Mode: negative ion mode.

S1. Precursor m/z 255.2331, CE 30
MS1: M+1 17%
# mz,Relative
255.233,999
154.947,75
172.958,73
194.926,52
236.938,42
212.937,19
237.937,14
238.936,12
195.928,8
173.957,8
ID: Ion formula C16H31O2-; adduct and structure open. Retention time: 9.2 min.

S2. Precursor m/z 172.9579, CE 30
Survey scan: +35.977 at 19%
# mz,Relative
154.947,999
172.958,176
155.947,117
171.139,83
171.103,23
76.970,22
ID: Tentative formulas, best first: C5H2ClN2OS- 0.34. Precursor loses H2O to 154.947. Retention time: 9.2 min.

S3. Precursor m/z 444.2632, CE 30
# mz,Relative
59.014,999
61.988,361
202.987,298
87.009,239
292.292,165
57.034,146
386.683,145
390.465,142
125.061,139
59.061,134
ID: Fragments with one fitting formula: 125.061 C7H9O2-, 87.009 C3H3O3-, 59.014 C2H3O2-, 57.034 C3H5O-. Retention time: 9.2 min.

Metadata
Organism or sample type: Homo sapiens
Acquired on: Thermo Q Exactive Orbitrap
Preparation in this study: Serum (30 µL) extracted by micro-scale MTBE/methanol liquid-liquid extraction; UHPLC with C18 BEH column, Q Exactive Orbitrap, negative ESI, m/z 100-1500, resolution 70000.
Material: blood serum
Treatment: placebo
Clinical group: healthy control
Sample: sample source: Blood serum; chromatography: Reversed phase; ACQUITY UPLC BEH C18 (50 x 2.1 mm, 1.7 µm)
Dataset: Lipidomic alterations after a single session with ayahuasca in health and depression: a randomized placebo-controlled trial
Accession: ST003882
